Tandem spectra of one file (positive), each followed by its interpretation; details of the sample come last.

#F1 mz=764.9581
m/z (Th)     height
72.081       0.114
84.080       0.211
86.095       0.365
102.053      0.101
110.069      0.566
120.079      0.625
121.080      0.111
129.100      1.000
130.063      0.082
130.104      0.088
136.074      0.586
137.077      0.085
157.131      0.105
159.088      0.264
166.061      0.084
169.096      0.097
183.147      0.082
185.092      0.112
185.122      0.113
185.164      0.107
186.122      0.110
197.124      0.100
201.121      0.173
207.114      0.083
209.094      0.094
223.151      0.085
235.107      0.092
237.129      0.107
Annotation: By mass alone: 86.095 C5H12N+, 84.080 C5H10N+, 72.081 C4H10N+. RT = 285 s

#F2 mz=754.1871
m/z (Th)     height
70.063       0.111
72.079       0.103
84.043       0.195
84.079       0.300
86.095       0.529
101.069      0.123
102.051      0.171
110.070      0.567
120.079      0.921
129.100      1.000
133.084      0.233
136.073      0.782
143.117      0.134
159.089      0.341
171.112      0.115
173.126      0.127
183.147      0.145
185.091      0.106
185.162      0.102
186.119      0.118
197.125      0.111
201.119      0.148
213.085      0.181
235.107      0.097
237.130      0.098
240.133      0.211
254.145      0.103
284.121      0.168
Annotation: By mass alone: 86.095 C5H12N+, 84.079 C5H10N+, 70.063 C4H8N+. RT = 284 s

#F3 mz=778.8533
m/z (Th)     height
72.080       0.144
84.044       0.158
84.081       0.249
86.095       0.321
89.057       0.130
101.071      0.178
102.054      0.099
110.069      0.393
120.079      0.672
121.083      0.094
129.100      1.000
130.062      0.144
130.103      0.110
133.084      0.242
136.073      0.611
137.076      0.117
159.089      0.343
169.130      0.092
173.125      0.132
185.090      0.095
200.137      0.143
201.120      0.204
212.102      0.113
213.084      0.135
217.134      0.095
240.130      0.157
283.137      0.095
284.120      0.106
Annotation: By mass alone: 101.071 C4H9N2O+, 86.095 C5H12N+, 84.081 C5H10N+. RT = 285 s

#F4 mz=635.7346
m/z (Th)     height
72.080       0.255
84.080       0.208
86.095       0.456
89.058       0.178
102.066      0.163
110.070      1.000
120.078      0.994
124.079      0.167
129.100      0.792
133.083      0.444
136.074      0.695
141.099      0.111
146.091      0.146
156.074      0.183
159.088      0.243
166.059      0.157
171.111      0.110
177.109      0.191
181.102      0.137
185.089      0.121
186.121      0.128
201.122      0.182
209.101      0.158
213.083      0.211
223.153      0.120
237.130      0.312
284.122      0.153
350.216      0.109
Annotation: By mass alone: 86.095 C5H12N+, 84.080 C5H10N+, 72.080 C4H10N+. RT = 286 s

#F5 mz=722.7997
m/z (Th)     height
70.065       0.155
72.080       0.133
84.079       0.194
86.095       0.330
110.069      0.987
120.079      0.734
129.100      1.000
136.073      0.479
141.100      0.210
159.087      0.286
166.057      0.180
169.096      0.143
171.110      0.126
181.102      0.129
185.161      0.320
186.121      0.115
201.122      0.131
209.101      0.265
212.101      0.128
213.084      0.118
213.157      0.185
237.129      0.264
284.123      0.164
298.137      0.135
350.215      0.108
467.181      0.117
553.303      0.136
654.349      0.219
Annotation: By mass alone: 86.095 C5H12N+, 84.079 C5H10N+, 70.065 C4H8N+. RT = 285 s

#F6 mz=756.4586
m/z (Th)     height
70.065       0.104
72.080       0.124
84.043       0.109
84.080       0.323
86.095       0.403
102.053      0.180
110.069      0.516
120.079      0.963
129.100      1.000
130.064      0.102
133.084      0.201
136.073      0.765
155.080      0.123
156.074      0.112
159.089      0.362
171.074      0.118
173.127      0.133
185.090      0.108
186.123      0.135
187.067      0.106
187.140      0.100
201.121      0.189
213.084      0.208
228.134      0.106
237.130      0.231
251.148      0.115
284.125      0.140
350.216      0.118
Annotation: By mass alone: 102.053 C4H8NO2+, 86.095 C5H12N+, 84.080 C5H10N+. RT = 284 s

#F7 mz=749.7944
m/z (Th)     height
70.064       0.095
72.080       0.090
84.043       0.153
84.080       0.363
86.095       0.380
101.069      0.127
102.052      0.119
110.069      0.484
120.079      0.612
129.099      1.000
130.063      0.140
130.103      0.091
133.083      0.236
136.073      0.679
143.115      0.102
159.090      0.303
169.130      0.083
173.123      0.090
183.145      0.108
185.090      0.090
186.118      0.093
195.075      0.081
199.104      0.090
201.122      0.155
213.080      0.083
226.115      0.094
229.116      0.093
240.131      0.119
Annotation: By mass alone: 101.069 C4H9N2O+, 86.095 C5H12N+, 84.080 C5H10N+. RT = 283 s

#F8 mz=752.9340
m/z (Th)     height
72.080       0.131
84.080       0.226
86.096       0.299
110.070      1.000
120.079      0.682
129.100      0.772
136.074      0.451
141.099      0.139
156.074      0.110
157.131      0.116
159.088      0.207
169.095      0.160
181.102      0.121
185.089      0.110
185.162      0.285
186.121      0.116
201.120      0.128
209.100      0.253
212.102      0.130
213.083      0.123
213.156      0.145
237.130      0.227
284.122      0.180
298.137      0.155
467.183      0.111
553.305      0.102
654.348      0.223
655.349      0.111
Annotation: By mass alone: 86.096 C5H12N+, 84.080 C5H10N+, 72.080 C4H10N+. RT = 286 s

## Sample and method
Organism or sample type: Homo sapiens
MS platform: impact
Clinical group: inflammatory bowel disease
Material: intestinal biopsy
Accession: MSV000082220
